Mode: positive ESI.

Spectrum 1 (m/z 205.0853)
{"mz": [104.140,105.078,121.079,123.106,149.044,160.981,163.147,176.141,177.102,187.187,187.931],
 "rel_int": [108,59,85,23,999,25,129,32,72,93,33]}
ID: Tentative composition C12H13O3+. This scan alone may not settle the call. Some main peaks are unassigned, so the spectrum may be mixed. RT 865 s.

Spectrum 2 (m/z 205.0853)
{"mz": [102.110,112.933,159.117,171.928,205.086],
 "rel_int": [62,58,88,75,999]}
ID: Composition C12H13O3+; not identified further. This scan alone may not settle the call. RT 838 s.

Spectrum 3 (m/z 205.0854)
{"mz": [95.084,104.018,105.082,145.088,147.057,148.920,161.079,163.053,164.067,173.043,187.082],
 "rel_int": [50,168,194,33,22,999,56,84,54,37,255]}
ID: Composition C12H13O3+; not identified further. This scan alone may not settle the call. Some main peaks are unassigned, so the spectrum may be mixed. RT 830 s.

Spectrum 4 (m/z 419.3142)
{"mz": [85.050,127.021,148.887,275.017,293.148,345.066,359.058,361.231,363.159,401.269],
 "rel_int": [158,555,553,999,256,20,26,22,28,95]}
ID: Tentative composition C26H43O4+. This scan alone may not settle the call. Some main peaks are unassigned, so the spectrum may be mixed. RT 857 s.

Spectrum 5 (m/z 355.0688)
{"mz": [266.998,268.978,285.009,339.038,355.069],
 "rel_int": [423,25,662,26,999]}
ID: Reads as siloxane background ion. Estimated probability 0.95. RT 820 s.

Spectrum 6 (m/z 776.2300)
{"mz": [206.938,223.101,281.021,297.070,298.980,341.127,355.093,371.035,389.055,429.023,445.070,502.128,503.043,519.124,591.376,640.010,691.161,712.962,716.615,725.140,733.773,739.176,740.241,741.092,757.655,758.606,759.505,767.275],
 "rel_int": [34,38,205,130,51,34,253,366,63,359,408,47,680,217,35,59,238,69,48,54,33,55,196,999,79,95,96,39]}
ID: Reads as siloxane background ion. This scan alone may not settle the call. Estimated probability 0.86. RT 833 s.

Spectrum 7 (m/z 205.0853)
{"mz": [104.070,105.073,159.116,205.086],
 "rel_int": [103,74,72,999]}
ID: Tentative composition C12H13O3+. This scan alone may not settle the call. RT 873 s.

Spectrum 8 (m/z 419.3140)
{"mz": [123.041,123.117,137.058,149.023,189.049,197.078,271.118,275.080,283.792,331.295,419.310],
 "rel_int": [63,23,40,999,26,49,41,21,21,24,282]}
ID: Candidate ion formulas, none certain: C24H44NaO4+ (65% of fragment height). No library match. RT 880 s.

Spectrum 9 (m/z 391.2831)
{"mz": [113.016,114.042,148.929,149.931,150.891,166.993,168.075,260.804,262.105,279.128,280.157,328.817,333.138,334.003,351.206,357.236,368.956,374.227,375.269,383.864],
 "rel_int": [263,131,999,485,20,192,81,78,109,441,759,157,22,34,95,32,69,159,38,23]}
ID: Tentative composition C24H39O4+. This scan alone may not settle the call. Some main peaks are unassigned, so the spectrum may be mixed. RT 828 s.

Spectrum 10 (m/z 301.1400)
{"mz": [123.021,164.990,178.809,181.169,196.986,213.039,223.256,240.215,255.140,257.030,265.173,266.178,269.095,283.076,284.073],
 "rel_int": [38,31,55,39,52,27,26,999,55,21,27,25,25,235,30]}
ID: Composition C16H22NaO4+; not identified further. This ion alone may not settle the call. RT 869 s.

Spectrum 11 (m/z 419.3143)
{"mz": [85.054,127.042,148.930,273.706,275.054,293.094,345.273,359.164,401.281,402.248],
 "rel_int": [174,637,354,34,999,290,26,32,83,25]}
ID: Tentative composition C26H43O4+. This scan alone may not settle the call. Some main peaks are unassigned, so the spectrum may be mixed. RT 839 s.

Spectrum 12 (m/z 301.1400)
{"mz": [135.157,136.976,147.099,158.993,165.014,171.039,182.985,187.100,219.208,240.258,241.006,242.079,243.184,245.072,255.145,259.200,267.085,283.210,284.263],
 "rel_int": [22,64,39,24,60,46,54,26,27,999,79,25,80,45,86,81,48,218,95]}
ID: Composition C16H22NaO4+; not identified further. This ion alone may not settle the call. RT 830 s.

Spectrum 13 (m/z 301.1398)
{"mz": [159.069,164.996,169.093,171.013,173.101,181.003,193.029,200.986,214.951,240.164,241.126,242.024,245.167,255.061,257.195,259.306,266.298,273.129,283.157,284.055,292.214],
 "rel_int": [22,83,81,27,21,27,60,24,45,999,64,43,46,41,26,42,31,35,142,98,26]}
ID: Tentative composition C16H22NaO4+. This ion alone may not settle the call. RT 850 s.

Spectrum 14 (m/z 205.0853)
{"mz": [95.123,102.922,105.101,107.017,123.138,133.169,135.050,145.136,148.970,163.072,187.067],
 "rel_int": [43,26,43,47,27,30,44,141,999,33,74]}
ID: Tentative composition C12H13O3+. This scan alone may not settle the call. Some main peaks are unassigned, so the spectrum may be mixed. RT 856 s.

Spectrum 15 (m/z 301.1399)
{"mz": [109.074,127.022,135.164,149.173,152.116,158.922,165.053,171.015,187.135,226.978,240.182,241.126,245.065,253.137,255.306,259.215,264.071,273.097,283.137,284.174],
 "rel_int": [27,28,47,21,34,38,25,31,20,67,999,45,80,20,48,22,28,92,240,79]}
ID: Tentative composition C16H22NaO4+. This ion alone may not settle the call. RT 842 s.

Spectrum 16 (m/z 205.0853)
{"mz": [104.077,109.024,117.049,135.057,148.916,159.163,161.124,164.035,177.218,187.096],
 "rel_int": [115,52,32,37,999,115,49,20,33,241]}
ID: Tentative composition C12H13O3+. This scan alone may not settle the call. Some main peaks are unassigned, so the spectrum may be mixed. RT 874 s.

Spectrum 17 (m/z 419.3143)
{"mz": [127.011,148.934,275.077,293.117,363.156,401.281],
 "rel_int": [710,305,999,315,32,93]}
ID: Tentative composition C26H43O4+. This scan alone may not settle the call. Some main peaks are unassigned, so the spectrum may be mixed. RT 831 s.

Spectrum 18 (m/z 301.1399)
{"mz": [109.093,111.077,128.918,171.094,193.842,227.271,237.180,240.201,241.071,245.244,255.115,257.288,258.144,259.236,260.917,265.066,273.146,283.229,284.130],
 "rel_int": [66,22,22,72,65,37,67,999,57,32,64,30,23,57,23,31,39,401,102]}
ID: Composition C16H22NaO4+; not identified further. This ion alone may not settle the call. RT 878 s.

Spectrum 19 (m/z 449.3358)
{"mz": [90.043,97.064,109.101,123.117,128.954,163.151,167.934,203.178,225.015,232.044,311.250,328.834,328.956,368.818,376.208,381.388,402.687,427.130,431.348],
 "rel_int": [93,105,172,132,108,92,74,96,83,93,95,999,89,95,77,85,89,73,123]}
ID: Low-mass fragments fit 123.117 C9H15+, 109.101 C8H13+. No formula scored well. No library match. RT 889 s.

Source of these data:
Mass spectrometer: LTQ Velos ETD
Study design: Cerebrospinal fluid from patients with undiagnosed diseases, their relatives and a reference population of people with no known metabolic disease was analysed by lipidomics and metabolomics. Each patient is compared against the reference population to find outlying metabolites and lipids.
Method: LC-MS/MS lipidomics, positive mode
Run type: blank
Dataset: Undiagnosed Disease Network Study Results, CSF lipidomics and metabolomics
